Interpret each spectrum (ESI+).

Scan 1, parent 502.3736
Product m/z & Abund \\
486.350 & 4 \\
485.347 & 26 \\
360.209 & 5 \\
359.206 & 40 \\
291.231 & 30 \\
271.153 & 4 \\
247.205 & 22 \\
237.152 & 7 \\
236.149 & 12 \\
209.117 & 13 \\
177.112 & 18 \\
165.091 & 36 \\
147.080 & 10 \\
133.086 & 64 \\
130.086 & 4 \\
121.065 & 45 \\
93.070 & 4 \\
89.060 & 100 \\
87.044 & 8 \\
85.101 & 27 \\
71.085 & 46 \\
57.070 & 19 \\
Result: Tentatively CCCCCCCCCc1ccc(OCCOCCOCCOCCOCCOCCO)cc1 or a related isomer (C27H48O7, [M+NH4]+). Likely class: Benzene and substituted derivatives. Eluted at 426 s.
Structure candidates for C27H48O7 [M+NH4]+, most likely first: CCCCCCC(C)(C)c1ccc(OCCOCCOCCOCCOCCOCCO)cc1 (0.21); CCCCCCCCCc1ccc(OCCOCCOCCOCCOCCOCCO)cc1 (0.14); other (0.65)
Peak formulas, by exact mass: 485.347 C27H49O7+ (loss of NH3); 359.206 C18H31O7+; 271.153 C14H23O5+; 247.205 C17H27O+; 236.149 C10H22NO5+; 209.117 C12H17O3+; 165.091 C10H13O2+; 147.080 C10H11O+; 121.065 C8H9O+; 93.070 C7H9+; 87.044 C4H7O2+; 85.101 C6H13+; 71.085 C5H11+; 57.070 C4H9+

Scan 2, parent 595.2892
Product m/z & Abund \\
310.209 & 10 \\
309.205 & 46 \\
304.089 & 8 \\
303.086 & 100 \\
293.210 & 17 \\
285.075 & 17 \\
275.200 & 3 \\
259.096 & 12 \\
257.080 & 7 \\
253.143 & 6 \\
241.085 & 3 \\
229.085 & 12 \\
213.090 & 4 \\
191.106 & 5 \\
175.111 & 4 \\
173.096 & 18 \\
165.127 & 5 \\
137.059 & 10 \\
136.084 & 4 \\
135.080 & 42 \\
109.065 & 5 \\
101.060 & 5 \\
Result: Ion formula probably C34H43O9+. Likely class: Benzene and substituted derivatives. Eluted at 426 s.
Peak formulas, by exact mass: 309.205 C18H29O4+; 303.086 C16H15O6+; 293.210 C18H29O3+; 285.075 C16H13O5+; 259.096 C15H15O4+; 257.080 C15H13O4+; 253.143 C14H21O4+; 229.085 C14H13O3+; 191.106 C12H15O2+; 173.096 C12H13O+; 165.127 C11H17O+; 137.059 C8H9O2+; 135.080 C9H11O+; 109.065 C7H9O+; 101.060 C5H9O2+

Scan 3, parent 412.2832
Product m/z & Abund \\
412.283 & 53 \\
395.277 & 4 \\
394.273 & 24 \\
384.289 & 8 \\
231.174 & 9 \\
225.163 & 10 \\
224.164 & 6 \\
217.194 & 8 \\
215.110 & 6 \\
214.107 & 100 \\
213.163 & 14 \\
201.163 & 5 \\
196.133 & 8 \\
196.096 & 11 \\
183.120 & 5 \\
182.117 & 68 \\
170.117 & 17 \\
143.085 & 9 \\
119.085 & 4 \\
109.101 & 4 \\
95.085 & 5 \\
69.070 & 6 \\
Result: The ion is C26H38NO3+. Likely class: Prenol lipids. Eluted at 426 s.
Peak formulas, by exact mass: 412.283 C26H38NO3+ (precursor); 394.273 C26H36NO2+ (loss of H2O); 384.289 C25H38NO2+ (loss of CO); 231.174 C16H23O+; 225.163 C17H21+; 224.164 C13H22NO2+; 217.194 C16H25+; 213.163 C16H21+; 201.163 C15H21+; 196.133 C11H18NO2+; 196.096 C10H14NO3+; 182.117 C10H16NO2+; 170.117 C9H16NO2+; 143.085 C11H11+; 119.085 C9H11+; 109.101 C8H13+; 95.085 C7H11+; 69.070 C5H9+

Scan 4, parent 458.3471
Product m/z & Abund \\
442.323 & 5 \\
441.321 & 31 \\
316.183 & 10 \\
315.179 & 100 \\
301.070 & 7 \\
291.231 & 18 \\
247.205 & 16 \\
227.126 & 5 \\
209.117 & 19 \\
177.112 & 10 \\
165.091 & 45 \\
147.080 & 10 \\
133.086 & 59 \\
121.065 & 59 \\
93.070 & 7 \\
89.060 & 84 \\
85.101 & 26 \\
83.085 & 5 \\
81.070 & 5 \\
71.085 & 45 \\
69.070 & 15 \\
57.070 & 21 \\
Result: Tentatively CCCCCCCCCc1ccc(OCCOCCOCCOCCOCCO)cc1 or a related isomer (C25H44O6, [M+NH4]+). Likely class: Benzene and substituted derivatives. Eluted at 427 s.
Structure candidates for C25H44O6 [M+NH4]+, most likely first: CCCCCCC(C)(C)c1ccc(OCCOCCOCCOCCOCCO)cc1 (0.28); CCCCCCCCCc1ccc(OCCOCCOCCOCCOCCO)cc1 (0.14); other (0.58)
Peak formulas, by exact mass: 441.321 C25H45O6+ (loss of NH3); 315.179 C16H27O6+; 247.205 C17H27O+; 209.117 C12H17O3+; 165.091 C10H13O2+; 147.080 C10H11O+; 121.065 C8H9O+; 93.070 C7H9+; 85.101 C6H13+; 83.085 C6H11+; 81.070 C6H9+; 71.085 C5H11+; 69.070 C5H9+; 57.070 C4H9+

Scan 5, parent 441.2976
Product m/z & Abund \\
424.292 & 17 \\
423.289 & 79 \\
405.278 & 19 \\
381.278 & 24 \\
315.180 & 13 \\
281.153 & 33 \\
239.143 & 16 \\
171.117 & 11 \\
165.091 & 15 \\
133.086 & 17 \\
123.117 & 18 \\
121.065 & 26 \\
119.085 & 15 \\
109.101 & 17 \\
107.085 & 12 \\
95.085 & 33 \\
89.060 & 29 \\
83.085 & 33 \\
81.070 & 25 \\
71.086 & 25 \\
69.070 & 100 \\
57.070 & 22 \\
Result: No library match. No formula scored well. Neutral losses: 2 H2O to 405.278. Small ions: 171.117 C13H15+, 133.086 C6H13O3+, 123.117 C9H15+, 121.065 C8H9O+, 119.085 C9H11+, 109.101 C8H13+, 107.085 C8H11+, 95.085 C7H11+, 89.060 C4H9O2+, 83.085 C6H11+, 81.070 C6H9+, 71.086 C5H11+, 69.070 C5H9+, 57.070 C4H9+. Possible markers: 133.086 (polyethylene glycol unit), 89.060 (polyethylene glycol unit). Eluted at 428 s.

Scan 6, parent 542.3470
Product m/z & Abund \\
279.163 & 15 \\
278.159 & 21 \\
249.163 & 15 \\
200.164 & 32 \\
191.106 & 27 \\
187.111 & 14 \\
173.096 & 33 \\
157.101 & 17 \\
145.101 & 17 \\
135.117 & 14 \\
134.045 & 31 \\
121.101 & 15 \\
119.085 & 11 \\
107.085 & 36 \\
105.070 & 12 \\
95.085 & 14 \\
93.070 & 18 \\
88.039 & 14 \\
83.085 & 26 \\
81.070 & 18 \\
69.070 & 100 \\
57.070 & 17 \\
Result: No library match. Ranked ion formulas (unconfirmed): C32H48NO6+ (96% of fragment height). Under C32H48NO6+: peaks explained: 278.159 C12H24NO6+, 249.163 C19H21+, 200.164 C11H22NO2+, 191.106 C12H15O2+, 187.111 C13H15O+, 173.096 C12H13O+, 157.101 C12H13+, 145.101 C11H13+, 135.117 C10H15+, 134.045 C4H8NO4+, 119.085 C9H11+, 107.085 C8H11+, 105.070 C8H9+, 95.085 C7H11+, 93.070 C7H9+, 88.039 C3H6NO2+, 83.085 C6H11+, 81.070 C6H9+, 69.070 C5H9+, 57.070 C4H9+. Eluted at 428 s.

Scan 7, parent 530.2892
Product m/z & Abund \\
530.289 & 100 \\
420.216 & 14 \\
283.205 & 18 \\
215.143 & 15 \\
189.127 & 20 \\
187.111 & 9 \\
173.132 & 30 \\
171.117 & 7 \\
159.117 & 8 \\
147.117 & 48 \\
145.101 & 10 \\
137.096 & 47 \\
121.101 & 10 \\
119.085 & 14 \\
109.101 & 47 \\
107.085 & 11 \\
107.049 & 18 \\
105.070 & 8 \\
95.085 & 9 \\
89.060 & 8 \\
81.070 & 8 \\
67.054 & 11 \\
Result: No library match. No formula scored well. Small ions: 173.132 C13H17+, 171.117 C13H15+, 159.117 C12H15+, 147.117 C11H15+, 145.101 C11H13+, 137.096 C9H13O+, 119.085 C9H11+, 109.101 C8H13+, 107.085 C8H11+, 107.049 C7H7O+, 105.070 C8H9+, 95.085 C7H11+, 89.060 C4H9O2+, 81.070 C6H9+, 67.054 C5H7+. Possible markers: 89.060 (polyethylene glycol unit). Eluted at 428 s.

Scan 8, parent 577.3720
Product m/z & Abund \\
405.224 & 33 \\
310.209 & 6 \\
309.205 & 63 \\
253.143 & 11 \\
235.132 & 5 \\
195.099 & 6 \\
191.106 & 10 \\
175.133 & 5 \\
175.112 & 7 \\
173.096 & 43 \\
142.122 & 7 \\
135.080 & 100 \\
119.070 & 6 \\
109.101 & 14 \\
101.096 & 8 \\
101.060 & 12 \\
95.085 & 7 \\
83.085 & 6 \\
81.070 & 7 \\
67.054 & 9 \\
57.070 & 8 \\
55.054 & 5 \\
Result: C33H53O8+; most likely C33H52O8 as [M+H]+. No structure assigned. Eluted at 429 s.
Structure candidates for C33H52O8 [M+H]+, most likely first: CCCCOCCOCC(O)COc1ccc(C(C)(C)c2ccc(OCC(O)COCCOCCCC)cc2)cc1 (in silico) (0.17); other (0.83)
Peak formulas, by exact mass: 309.205 C18H29O4+; 253.143 C14H21O4+; 235.132 C14H19O3+; 191.106 C12H15O2+; 175.133 C9H19O3+; 175.112 C12H15O+; 173.096 C12H13O+; 135.080 C9H11O+; 119.070 C5H11O3+; 109.101 C8H13+; 101.096 C6H13O+; 101.060 C5H9O2+; 95.085 C7H11+; 83.085 C6H11+; 81.070 C6H9+; 67.054 C5H7+; 57.070 C4H9+; 55.054 C4H7+

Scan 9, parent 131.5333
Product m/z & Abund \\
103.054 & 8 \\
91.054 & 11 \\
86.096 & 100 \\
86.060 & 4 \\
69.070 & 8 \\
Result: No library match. No formula scored well. Eluted at 430 s.

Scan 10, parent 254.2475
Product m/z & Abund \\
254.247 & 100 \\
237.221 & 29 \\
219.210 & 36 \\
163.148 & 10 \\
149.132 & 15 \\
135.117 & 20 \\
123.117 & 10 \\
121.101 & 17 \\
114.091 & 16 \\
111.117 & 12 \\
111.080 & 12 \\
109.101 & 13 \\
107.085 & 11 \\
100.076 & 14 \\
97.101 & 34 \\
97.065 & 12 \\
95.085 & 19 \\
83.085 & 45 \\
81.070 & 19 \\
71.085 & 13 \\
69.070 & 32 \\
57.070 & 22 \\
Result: C16H32NO+; most likely C16H31NO as [M+H]+. No structure assigned. Likely class: Fatty Acyls. Eluted at 432 s.
Peak formulas, by exact mass: 254.247 C16H32NO+ (precursor); 237.221 C16H29O+ (loss of NH3); 219.210 C16H27+ (loss of H2O + NH3); 135.117 C10H15+; 123.117 C9H15+; 114.091 C6H12NO+; 111.117 C8H15+; 111.080 C7H11O+; 109.101 C8H13+; 107.085 C8H11+; 100.076 C5H10NO+; 97.101 C7H13+; 97.065 C6H9O+; 95.085 C7H11+; 83.085 C6H11+; 81.070 C6H9+; 71.085 C5H11+; 69.070 C5H9+; 57.070 C4H9+

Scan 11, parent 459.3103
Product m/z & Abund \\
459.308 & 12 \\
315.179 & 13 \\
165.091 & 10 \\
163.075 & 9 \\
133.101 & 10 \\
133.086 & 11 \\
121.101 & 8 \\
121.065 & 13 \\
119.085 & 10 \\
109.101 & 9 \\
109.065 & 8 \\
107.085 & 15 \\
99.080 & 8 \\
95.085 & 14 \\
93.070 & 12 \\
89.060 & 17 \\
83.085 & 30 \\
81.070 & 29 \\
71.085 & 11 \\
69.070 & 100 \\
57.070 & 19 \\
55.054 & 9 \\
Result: C28H43O5+; most likely C28H42O5 as [M+H]+. No structure assigned. Eluted at 435 s.
Peak formulas, by exact mass: 459.308 C28H43O5+ (precursor); 165.091 C10H13O2+; 163.075 C10H11O2+; 133.101 C10H13+; 121.065 C8H9O+; 119.085 C9H11+; 109.101 C8H13+; 109.065 C7H9O+; 107.085 C8H11+; 99.080 C6H11O+; 95.085 C7H11+; 93.070 C7H9+; 83.085 C6H11+; 81.070 C6H9+; 71.085 C5H11+; 69.070 C5H9+; 57.070 C4H9+; 55.054 C4H7+

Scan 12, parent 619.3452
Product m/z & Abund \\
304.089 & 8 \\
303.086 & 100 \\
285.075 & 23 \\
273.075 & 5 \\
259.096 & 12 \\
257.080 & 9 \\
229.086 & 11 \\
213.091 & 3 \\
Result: Ion formula probably C32H52NaO10+. Another ion of the same compound would help confirm this. Eluted at 436 s.
Peak formulas, by exact mass: 303.086 C16H15O6+; 285.075 C16H13O5+; 273.075 C15H13O5+; 259.096 C15H15O4+; 257.080 C15H13O4+; 229.086 C14H13O3+

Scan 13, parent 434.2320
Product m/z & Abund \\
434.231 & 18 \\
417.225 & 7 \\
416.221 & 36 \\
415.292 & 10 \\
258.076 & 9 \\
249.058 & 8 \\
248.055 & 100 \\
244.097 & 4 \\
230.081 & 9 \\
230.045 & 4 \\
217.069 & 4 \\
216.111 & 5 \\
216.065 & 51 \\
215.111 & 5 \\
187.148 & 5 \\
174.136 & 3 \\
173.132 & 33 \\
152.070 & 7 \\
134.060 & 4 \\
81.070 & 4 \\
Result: C27H32NO4+; most likely C27H31NO4 as [M+H]+. No structure assigned. Eluted at 436 s.
Structure candidates for C27H31NO4 [M+H]+, most likely first: Ilicicolin H, CC=CC1C(C(=O)c2c(O)ncc(-c3ccc(O)cc3)c2O)C=C(C)C2CCC(C)CC21 (0.50); CC1CCC2C(C=CC(C)C2(C)C=CC(=O)c2c(O)c(-c3ccc(O)cc3)c[nH]c2=O)C1 (0.08); other (0.42)
Peak formulas, by exact mass: 434.231 C27H32NO4+ (precursor); 416.221 C27H30NO3+ (loss of H2O); 258.076 C14H12NO4+; 244.097 C14H14NO3+; 230.081 C13H12NO3+; 216.065 C12H10NO3+; 187.148 C14H19+; 173.132 C13H17+; 152.070 C8H10NO2+

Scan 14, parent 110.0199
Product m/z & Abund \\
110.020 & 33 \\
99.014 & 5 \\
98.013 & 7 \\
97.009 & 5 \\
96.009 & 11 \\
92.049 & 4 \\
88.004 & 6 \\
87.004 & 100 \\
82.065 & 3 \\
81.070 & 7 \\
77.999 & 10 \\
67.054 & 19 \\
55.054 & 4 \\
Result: Reads as magnesium adduct ion (MgC2H4N3O+). A better scan would help confirm this. Eluted at 437 s.

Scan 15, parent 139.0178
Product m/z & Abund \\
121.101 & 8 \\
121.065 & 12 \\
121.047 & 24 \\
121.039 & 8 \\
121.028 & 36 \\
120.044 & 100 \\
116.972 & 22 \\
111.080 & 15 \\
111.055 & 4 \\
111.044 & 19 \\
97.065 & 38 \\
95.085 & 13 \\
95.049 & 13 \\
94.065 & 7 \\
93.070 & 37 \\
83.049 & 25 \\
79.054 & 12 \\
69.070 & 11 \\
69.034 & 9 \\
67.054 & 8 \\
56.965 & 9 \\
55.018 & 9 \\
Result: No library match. No formula scored well. Eluted at 438 s.

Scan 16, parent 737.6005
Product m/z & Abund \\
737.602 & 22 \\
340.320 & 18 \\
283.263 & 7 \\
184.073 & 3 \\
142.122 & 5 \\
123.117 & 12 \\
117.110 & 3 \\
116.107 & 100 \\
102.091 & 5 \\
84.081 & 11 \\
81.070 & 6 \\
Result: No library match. Ranked ion formulas (unconfirmed): C43H81N2O7+ (88% of fragment height). Small ions: 142.122 C8H16NO+, 123.117 C9H15+, 116.107 C6H14NO+, 84.081 C5H10N+, 81.070 C6H9+. Eluted at 438 s.

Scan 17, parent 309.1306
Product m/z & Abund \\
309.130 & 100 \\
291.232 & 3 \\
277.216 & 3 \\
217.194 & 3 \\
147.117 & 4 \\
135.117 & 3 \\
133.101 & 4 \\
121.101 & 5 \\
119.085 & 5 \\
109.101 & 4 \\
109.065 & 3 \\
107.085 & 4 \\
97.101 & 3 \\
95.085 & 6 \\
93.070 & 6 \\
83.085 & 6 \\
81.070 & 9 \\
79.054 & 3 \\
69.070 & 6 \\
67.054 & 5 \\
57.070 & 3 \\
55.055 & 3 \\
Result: C14H22NaO6+; most likely C14H22O6 as [M+Na]+. No structure assigned. Eluted at 439 s.
Peak formulas, by exact mass: 309.130 C14H22NaO6+ (precursor); 147.117 C11H15+; 135.117 C10H15+; 133.101 C10H13+; 119.085 C9H11+; 109.101 C8H13+; 109.065 C7H9O+; 107.085 C8H11+; 97.101 C7H13+; 95.085 C7H11+; 93.070 C7H9+; 83.085 C6H11+; 81.070 C6H9+; 79.054 C6H7+; 69.070 C5H9+; 67.054 C5H7+; 57.070 C4H9+; 55.055 C4H7+

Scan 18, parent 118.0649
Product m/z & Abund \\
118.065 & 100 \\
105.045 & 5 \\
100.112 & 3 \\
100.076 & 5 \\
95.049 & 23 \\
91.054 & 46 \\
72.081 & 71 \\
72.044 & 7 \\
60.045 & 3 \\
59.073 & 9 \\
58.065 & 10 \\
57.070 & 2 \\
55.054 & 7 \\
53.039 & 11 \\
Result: Ion formula probably C8H8N+. Eluted at 439 s.

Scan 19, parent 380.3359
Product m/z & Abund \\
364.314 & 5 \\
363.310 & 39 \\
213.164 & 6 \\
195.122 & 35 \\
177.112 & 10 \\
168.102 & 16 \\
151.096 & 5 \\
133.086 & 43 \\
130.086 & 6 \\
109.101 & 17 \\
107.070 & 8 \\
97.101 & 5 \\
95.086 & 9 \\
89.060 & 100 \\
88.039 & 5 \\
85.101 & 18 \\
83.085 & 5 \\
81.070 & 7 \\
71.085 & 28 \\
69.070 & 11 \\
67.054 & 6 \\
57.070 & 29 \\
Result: [M+NH4]+ of C20H42O5; probably 3,6,9,12-Tetraoxatetracosan-1-ol, CCCCCCCCCCCCOCCOCCOCCOCCO or a near isomer. Likely class: Organooxygen compounds. Eluted at 440 s.
Structure candidates for C20H42O5 [M+NH4]+, most likely first: 3,6,9,12-Tetraoxatetracosan-1-ol, CCCCCCCCCCCCOCCOCCOCCOCCO (0.73); 2-[2-[2-[2-(3-methylundecoxy)ethoxy]ethoxy]ethoxy]ethanol, CCCCCCCCC(C)CCOCCOCCOCCOCCO (0.03); other (0.24)
Peak formulas, by exact mass: 363.310 C20H43O5+ (loss of NH3); 195.122 C8H19O5+; 151.096 C6H15O4+; 109.101 C8H13+; 107.070 C4H11O3+; 97.101 C7H13+; 95.086 C7H11+; 85.101 C6H13+; 83.085 C6H11+; 81.070 C6H9+; 71.085 C5H11+; 69.070 C5H9+; 67.054 C5H7+; 57.070 C4H9+

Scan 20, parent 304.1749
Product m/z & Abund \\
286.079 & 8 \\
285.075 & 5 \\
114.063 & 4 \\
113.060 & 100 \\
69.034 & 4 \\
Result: Tentatively C=C(C)C(=O)OCCOCCOCCOC(=O)C(=C)C or a related isomer (C14H22O6, [M+NH4]+). Likely class: Carboxylic acids and derivatives. Eluted at 441 s.
Structure candidates for C14H22O6 [M+NH4]+, most likely first: C=C(C)C(=O)OCCOCCOCCOC(=O)C(=C)C (0.42); other (0.58)
Peak formulas, by exact mass: 113.060 C6H9O2+

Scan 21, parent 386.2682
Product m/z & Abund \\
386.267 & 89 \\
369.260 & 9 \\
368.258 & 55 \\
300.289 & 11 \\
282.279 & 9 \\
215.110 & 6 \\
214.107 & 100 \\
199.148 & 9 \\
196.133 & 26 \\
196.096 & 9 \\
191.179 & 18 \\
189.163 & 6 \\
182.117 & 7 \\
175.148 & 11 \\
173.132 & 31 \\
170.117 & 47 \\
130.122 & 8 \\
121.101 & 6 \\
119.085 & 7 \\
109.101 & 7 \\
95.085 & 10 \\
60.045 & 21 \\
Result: C24H36NO3+; most likely C24H35NO3 as [M+H]+. No structure assigned. Eluted at 441 s.
Peak formulas, by exact mass: 386.267 C24H36NO3+ (precursor); 368.258 C24H34NO2+ (loss of H2O); 199.148 C15H19+; 196.133 C11H18NO2+; 196.096 C10H14NO3+; 191.179 C14H23+; 189.163 C14H21+; 182.117 C10H16NO2+; 175.148 C13H19+; 173.132 C13H17+; 170.117 C9H16NO2+; 130.122 C7H16NO+; 119.085 C9H11+; 109.101 C8H13+; 95.085 C7H11+; 60.045 C2H6NO+

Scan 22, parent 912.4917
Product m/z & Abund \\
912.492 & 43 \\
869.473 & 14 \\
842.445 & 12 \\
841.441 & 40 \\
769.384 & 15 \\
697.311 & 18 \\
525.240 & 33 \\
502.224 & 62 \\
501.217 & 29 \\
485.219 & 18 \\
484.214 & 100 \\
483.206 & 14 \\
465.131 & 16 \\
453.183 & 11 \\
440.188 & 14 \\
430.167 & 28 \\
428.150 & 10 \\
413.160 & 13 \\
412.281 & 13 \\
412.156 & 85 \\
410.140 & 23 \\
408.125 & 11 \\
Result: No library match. No formula scored well. Eluted at 443 s.

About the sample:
Source: Alternaria
Acquired on: Q Exactive
Preparation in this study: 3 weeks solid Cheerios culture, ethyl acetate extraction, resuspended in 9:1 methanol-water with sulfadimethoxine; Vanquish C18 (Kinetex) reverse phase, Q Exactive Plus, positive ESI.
Time: 3 weeks
Method: C18 reverse phase, positive ESI, Q Exactive
Material: fungal culture extract
Extract: ethyl acetate
Dataset: Chemical and Genetic Fungal Diversity
Accession: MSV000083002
